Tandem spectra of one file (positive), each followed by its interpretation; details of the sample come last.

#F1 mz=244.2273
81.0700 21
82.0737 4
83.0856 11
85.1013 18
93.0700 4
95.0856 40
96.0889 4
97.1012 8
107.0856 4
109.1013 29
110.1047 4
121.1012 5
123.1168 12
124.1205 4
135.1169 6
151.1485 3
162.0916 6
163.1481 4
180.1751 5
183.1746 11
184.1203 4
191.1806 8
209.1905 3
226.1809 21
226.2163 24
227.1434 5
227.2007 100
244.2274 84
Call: [M+H]+ of C14H29NO2; probably N-lauroylethanolamine, CCCCCCCCCCCC(=O)NCCO or a near isomer. Likely class: Organonitrogen compounds. (p = 0.71). Eluted at 9.9 min.
Annotated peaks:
244.2274 = C14H30NO2+ precursor
227.2007 = C14H27O2+ (NH3 lost)
226.2163 = C14H28NO+ (H2O lost)
183.1746 = C12H23O+ (C2H7NO lost)
180.1751 = C12H22N+ (C2H8O2 lost)
123.1168 = C9H15+
121.1012 = C9H13+
109.1013 = C8H13+
97.1012 = C7H13+
95.0856 = C7H11+
85.1013 = C6H13+
83.0856 = C6H11+
81.0700 = C6H9+

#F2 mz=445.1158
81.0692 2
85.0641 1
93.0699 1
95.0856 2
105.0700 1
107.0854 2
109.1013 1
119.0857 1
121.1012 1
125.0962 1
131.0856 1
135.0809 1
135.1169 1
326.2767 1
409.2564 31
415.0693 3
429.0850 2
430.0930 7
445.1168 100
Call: By mass alone: 107.0854 C8H11+, 95.0856 C7H11+. Eluted at 9.8 min.

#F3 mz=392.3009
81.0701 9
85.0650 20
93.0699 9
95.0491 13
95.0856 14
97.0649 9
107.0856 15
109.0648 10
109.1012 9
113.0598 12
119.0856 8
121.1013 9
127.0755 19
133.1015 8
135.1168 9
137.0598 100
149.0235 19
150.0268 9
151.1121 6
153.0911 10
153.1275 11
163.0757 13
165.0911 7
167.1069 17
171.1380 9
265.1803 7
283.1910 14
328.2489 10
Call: Best ion formula, uncertain: C20H42NO6+. (p = 0.75). Eluted at 9.9 min.
Annotated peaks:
328.2489 = C18H34NO4+ (C2H8O2 lost)
171.1380 = C10H19O2+
167.1069 = C10H15O2+
165.0911 = C10H13O2+
163.0757 = C10H11O2+
153.1275 = C10H17O+
153.0911 = C9H13O2+
151.1121 = C10H15O+
137.0598 = C8H9O2+
135.1168 = C10H15+
133.1015 = C10H13+
127.0755 = C7H11O2+
121.1013 = C9H13+
119.0856 = C9H11+
113.0598 = C6H9O2+
109.1012 = C8H13+
109.0648 = C7H9O+
107.0856 = C8H11+
97.0649 = C6H9O+
95.0856 = C7H11+
95.0491 = C6H7O+
93.0699 = C7H9+
85.0650 = C5H9O+
81.0701 = C6H9+

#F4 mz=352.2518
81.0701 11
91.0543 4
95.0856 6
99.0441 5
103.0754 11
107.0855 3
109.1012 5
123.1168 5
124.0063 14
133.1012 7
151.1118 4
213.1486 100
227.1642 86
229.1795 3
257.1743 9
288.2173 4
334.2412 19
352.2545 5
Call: Ion C17H38NO4S+, likely [M+H]+ of C17H37NO4S; structure open. Much of the strong signal is not assigned to this ion. Eluted at 9.9 min.

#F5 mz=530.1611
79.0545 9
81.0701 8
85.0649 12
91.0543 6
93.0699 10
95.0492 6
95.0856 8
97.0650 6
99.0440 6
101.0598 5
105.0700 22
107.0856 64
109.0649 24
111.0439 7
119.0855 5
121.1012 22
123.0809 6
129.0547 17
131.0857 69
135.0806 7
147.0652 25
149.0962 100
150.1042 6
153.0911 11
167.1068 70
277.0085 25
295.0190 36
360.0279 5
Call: By mass alone: 167.1068 C10H15O2+, 153.0911 C9H13O2+, 149.0962 C10H13O+, 147.0652 C6H11O4+, 135.0806 C9H11O+, 131.0857 C10H11+, 129.0547 C6H9O3+, 123.0809 C8H11O+, 121.1012 C9H13+, 119.0855 C9H11+, 111.0439 C6H7O2+, 109.0649 C7H9O+, 107.0856 C8H11+, 105.0700 C8H9+, 101.0598 C5H9O2+, 99.0440 C5H7O2+, 97.0650 C6H9O+, 95.0856 C7H11+, 95.0492 C6H7O+, 93.0699 C7H9+, 91.0543 C7H7+, 85.0649 C5H9O+, 81.0701 C6H9+, 79.0545 C6H7+. Candidate ion formulas, none certain: C30H25FNO7+ (100% of fragment height). Eluted at 9.8 min.

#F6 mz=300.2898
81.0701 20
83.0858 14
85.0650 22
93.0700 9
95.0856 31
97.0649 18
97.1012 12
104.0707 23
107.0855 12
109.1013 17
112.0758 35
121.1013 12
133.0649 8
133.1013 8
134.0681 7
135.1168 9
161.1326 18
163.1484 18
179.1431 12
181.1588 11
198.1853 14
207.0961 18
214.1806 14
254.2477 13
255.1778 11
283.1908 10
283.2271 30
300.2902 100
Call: Ion C18H38NO2+, likely [M+H]+ of C18H37NO2; structure open. (p = 0.84). Eluted at 9.9 min.
Annotated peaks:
300.2902 = C18H38NO2+ precursor
254.2477 = C16H32NO+ (C2H6O lost)
214.1806 = C12H24NO2+ (C6H14 lost)
198.1853 = C12H24NO+
163.1484 = C12H19+
161.1326 = C12H17+
135.1168 = C10H15+
133.1013 = C10H13+
121.1013 = C9H13+
112.0758 = C6H10NO+
109.1013 = C8H13+
107.0855 = C8H11+
104.0707 = C4H10NO2+
97.1012 = C7H13+
97.0649 = C6H9O+
95.0856 = C7H11+
93.0700 = C7H9+
85.0650 = C5H9O+
83.0858 = C6H11+
81.0701 = C6H9+

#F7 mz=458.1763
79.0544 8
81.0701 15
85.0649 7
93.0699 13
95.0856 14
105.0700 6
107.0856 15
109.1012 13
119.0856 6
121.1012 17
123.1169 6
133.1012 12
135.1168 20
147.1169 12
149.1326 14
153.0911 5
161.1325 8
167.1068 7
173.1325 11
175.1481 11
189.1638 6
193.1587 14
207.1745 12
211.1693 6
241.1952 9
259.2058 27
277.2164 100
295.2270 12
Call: By mass alone: 173.1325 C13H17+, 167.1068 C10H15O2+, 161.1325 C12H17+, 153.0911 C9H13O2+, 149.1326 C11H17+, 147.1169 C11H15+, 135.1168 C10H15+, 133.1012 C10H13+, 123.1169 C9H15+, 121.1012 C9H13+, 119.0856 C9H11+, 109.1012 C8H13+, 107.0856 C8H11+, 105.0700 C8H9+, 95.0856 C7H11+, 93.0699 C7H9+, 85.0649 C5H9O+, 81.0701 C6H9+, 79.0544 C6H7+. Eluted at 9.9 min.

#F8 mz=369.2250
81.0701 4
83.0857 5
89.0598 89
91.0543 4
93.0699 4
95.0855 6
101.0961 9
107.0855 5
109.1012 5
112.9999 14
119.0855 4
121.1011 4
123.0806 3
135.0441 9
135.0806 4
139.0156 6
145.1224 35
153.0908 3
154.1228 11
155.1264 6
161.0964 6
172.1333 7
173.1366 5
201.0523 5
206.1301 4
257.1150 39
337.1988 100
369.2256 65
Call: Best ion formula, uncertain: C18H34NaO6+. This scan alone may not settle the call. (p = 0.72). Eluted at 10.0 min.
Annotated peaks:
369.2256 = C18H34NaO6+ precursor
337.1988 = C17H30NaO5+ (CH4O lost)
161.0964 = C11H13O+
145.1224 = C8H17O2+
135.0806 = C9H11O+
135.0441 = C8H7O2+
121.1011 = C9H13+
119.0855 = C9H11+
109.1012 = C8H13+
107.0855 = C8H11+
101.0961 = C6H13O+
95.0855 = C7H11+
93.0699 = C7H9+
89.0598 = C4H9O2+
83.0857 = C6H11+
81.0701 = C6H9+

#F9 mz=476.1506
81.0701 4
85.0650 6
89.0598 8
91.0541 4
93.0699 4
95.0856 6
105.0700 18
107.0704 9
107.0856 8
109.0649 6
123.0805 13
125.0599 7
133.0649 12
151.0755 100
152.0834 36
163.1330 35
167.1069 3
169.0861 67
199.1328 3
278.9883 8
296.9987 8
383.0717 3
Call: By mass alone: 169.0861 C9H13O3+, 163.1330 C8H19O3+, 151.0755 C9H11O2+, 125.0599 C7H9O2+, 123.0805 C8H11O+, 109.0649 C7H9O+, 107.0856 C8H11+, 107.0704 C4H11O3+, 105.0700 C8H9+, 95.0856 C7H11+, 89.0598 C4H9O2+, 85.0650 C5H9O+. Candidate ion formulas, none certain: C18H26N3O12+ (92% of fragment height); C27H23FNO6+ (92% of fragment height); C30H22NO5+ (90% of fragment height). Eluted at 10.0 min.

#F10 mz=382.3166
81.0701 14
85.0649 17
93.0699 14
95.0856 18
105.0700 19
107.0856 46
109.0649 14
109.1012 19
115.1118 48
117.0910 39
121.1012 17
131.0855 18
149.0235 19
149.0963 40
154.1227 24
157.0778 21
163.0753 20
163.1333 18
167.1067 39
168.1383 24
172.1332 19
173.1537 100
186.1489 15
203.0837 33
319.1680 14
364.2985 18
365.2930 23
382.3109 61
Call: By mass alone: 173.1537 C10H21O2+, 172.1332 C9H18NO2+, 168.1383 C10H18NO+, 167.1067 C10H15O2+, 163.1333 C8H19O3+, 154.1227 C9H16NO+, 149.0963 C10H13O+, 131.0855 C10H11+, 121.1012 C9H13+, 117.0910 C6H13O2+, 115.1118 C7H15O+, 109.1012 C8H13+, 109.0649 C7H9O+, 107.0856 C8H11+, 105.0700 C8H9+, 95.0856 C7H11+, 93.0699 C7H9+, 85.0649 C5H9O+, 81.0701 C6H9+. Eluted at 9.8 min.

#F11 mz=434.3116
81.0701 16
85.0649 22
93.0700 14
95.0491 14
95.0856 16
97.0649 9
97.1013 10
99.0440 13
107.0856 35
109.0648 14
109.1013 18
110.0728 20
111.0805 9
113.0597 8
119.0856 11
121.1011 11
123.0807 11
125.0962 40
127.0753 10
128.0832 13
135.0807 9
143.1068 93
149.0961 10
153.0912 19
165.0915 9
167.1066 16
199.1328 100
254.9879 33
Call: Ion C22H44NO7+, likely [M+NH4]+ of C22H40O7; structure open. (p = 0.86). Eluted at 10.0 min.
Annotated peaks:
199.1328 = C11H19O3+
167.1066 = C10H15O2+
165.0915 = C10H13O2+
153.0912 = C9H13O2+
149.0961 = C10H13O+
143.1068 = C8H15O2+
135.0807 = C9H11O+
127.0753 = C7H11O2+
125.0962 = C8H13O+
123.0807 = C8H11O+
121.1011 = C9H13+
119.0856 = C9H11+
113.0597 = C6H9O2+
111.0805 = C7H11O+
109.1013 = C8H13+
109.0648 = C7H9O+
107.0856 = C8H11+
99.0440 = C5H7O2+
97.1013 = C7H13+
97.0649 = C6H9O+
95.0856 = C7H11+
95.0491 = C6H7O+
93.0700 = C7H9+
85.0649 = C5H9O+
81.0701 = C6H9+

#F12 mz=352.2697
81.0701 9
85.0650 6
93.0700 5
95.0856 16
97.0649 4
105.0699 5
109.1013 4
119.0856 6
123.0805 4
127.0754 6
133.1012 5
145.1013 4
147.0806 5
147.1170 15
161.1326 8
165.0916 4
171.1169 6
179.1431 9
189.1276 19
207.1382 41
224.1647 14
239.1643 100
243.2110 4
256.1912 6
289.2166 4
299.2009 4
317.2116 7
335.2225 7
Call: Best ion formula, uncertain: C17H38NO6+. This ion alone may not settle the call. (p = 0.73). Eluted at 10.0 min.
Annotated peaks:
256.1912 = C14H26NO3+ (C3H12O3 lost)
239.1643 = C14H23O3+
189.1276 = C13H17O+
179.1431 = C12H19O+
171.1169 = C13H15+
161.1326 = C12H17+
147.1170 = C11H15+
147.0806 = C10H11O+
145.1013 = C11H13+
133.1012 = C10H13+
127.0754 = C7H11O2+
123.0805 = C8H11O+
119.0856 = C9H11+
105.0699 = C8H9+
95.0856 = C7H11+
93.0700 = C7H9+
85.0650 = C5H9O+
81.0701 = C6H9+

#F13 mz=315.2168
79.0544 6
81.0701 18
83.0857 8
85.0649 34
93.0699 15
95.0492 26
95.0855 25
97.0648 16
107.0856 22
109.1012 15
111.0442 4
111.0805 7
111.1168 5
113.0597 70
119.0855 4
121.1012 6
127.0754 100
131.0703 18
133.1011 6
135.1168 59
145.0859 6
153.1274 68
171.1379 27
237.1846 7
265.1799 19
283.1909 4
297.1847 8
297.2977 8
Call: Ion C17H31O5+, likely [M+H]+ of C17H30O5; structure open. (p = 0.71). Eluted at 9.9 min.
Annotated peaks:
265.1799 = C16H25O3+ (CH6O2 lost)
237.1846 = C15H25O2+ (C2H6O3 lost)
171.1379 = C10H19O2+
153.1274 = C10H17O+
145.0859 = C7H13O3+
135.1168 = C10H15+
133.1011 = C10H13+
131.0703 = C6H11O3+
127.0754 = C7H11O2+
121.1012 = C9H13+
119.0855 = C9H11+
113.0597 = C6H9O2+
111.1168 = C8H15+
111.0805 = C7H11O+
111.0442 = C6H7O2+
109.1012 = C8H13+
107.0856 = C8H11+
97.0648 = C6H9O+
95.0855 = C7H11+
95.0492 = C6H7O+
93.0699 = C7H9+
85.0649 = C5H9O+
83.0857 = C6H11+
81.0701 = C6H9+
79.0544 = C6H7+

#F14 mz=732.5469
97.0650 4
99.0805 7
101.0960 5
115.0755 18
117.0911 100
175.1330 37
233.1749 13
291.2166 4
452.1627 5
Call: Likely PPG (12), CC(O)COC(C)COC(C)COC(C)COC(C)COC(C)COC(C)COC(C)COC(C)COC(C)COC(C)COC(C)CO (C36H74O13, [M+NH4]+). Likely class: Organooxygen compounds. (p = 0.89). Eluted at 9.9 min.
Annotated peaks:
233.1749 = C12H25O4+
175.1330 = C9H19O3+
117.0911 = C6H13O2+
115.0755 = C6H11O2+
101.0960 = C6H13O+
99.0805 = C6H11O+
Structure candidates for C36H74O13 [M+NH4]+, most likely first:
PPG (12), CC(O)COC(C)COC(C)COC(C)COC(C)COC(C)COC(C)COC(C)COC(C)COC(C)COC(C)COC(C)CO: 0.89
other: 0.11

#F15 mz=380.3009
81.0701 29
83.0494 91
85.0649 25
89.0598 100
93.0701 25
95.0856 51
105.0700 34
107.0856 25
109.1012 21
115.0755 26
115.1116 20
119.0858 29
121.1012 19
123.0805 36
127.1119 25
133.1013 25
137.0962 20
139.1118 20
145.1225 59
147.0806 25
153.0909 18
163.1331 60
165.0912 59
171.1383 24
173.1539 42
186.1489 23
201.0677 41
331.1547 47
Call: Composition C19H42NO6+; not identified further. This scan alone may not settle the call. (p = 0.95). Eluted at 10.0 min.
Annotated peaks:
186.1489 = C10H20NO2+
173.1539 = C10H21O2+
171.1383 = C10H19O2+
165.0912 = C10H13O2+
163.1331 = C8H19O3+
153.0909 = C9H13O2+
147.0806 = C10H11O+
145.1225 = C8H17O2+
139.1118 = C9H15O+
137.0962 = C9H13O+
133.1013 = C10H13+
127.1119 = C8H15O+
123.0805 = C8H11O+
121.1012 = C9H13+
119.0858 = C9H11+
115.1116 = C7H15O+
115.0755 = C6H11O2+
109.1012 = C8H13+
107.0856 = C8H11+
105.0700 = C8H9+
95.0856 = C7H11+
93.0701 = C7H9+
89.0598 = C4H9O2+
85.0649 = C5H9O+
83.0494 = C5H7O+
81.0701 = C6H9+

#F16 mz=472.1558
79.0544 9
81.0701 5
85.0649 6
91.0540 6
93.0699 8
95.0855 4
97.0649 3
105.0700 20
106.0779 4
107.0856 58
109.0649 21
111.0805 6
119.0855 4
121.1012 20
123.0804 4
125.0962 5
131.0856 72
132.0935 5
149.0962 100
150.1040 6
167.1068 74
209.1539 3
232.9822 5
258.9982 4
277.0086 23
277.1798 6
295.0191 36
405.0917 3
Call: Candidate ion formulas, none certain: C19H26N3O11+ (92% of fragment height); C28H23FNO5+ (89% of fragment height). If right, neutral C19H25N3O11, [M+H]+. Assuming C19H26N3O11+: fragments: 295.0191 C11H7N2O8+, 277.1798 C17H25O3+, 167.1068 C10H15O2+, 149.0962 C10H13O+, 131.0856 C10H11+, 125.0962 C8H13O+, 123.0804 C8H11O+, 121.1012 C9H13+, 111.0805 C7H11O+, 109.0649 C7H9O+, 107.0856 C8H11+, 105.0700 C8H9+, 95.0855 C7H11+, 93.0699 C7H9+, 91.0540 C7H7+, 85.0649 C5H9O+, 81.0701 C6H9+, 79.0544 C6H7+. Eluted at 10.1 min.

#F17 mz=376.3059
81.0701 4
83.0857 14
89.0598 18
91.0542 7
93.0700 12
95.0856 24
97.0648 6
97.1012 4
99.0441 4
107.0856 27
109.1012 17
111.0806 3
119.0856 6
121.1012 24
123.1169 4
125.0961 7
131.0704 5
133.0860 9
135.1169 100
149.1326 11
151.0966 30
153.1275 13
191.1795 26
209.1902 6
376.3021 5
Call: Ion C20H42NO5+, likely [M+NH4]+ of C20H38O5; structure open. (p = 0.89). Eluted at 9.8 min.
Annotated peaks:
376.3021 = C20H42NO5+ precursor
191.1795 = C14H23+
153.1275 = C10H17O+
151.0966 = C6H15O4+
149.1326 = C11H17+
135.1169 = C10H15+
131.0704 = C6H11O3+
125.0961 = C8H13O+
123.1169 = C9H15+
121.1012 = C9H13+
119.0856 = C9H11+
109.1012 = C8H13+
107.0856 = C8H11+
97.0648 = C6H9O+
95.0856 = C7H11+
93.0700 = C7H9+
91.0542 = C7H7+
83.0857 = C6H11+
81.0701 = C6H9+

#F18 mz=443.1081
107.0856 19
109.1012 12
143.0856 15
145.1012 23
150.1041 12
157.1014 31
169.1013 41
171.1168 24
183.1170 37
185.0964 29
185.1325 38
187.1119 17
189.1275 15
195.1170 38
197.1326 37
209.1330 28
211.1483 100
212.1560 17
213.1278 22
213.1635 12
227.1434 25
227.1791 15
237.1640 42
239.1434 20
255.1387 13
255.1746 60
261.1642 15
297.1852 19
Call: By mass alone: 171.1168 C13H15+, 169.1013 C13H13+, 157.1014 C12H13+, 145.1012 C11H13+, 143.0856 C11H11+, 109.1012 C8H13+, 107.0856 C8H11+. Candidate ion formulas, none certain: C21H24BrN4O2+ (96% of fragment height). Eluted at 9.9 min.

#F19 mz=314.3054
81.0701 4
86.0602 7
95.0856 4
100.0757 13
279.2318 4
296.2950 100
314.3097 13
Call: A weak lead: SPB 19:1;O2, C19H39NO2, [M+H]+. (p = 0.58). Eluted at 9.8 min.
Annotated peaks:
296.2950 = C19H38NO+ (H2O lost)
100.0757 = C5H10NO+
95.0856 = C7H11+
86.0602 = C4H8NO+

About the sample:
Source given for the study: environmental samples
Acquired on: Q Exactive
Study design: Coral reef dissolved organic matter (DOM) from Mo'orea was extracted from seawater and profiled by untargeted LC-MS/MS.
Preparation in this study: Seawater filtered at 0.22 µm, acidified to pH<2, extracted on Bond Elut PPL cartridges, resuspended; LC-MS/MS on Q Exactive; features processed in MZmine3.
Setting: coral reef, Mo'orea
Material: seawater DOM (PPL extract)
Method: Q Exactive LC-MS/MS, PPL extract
Project: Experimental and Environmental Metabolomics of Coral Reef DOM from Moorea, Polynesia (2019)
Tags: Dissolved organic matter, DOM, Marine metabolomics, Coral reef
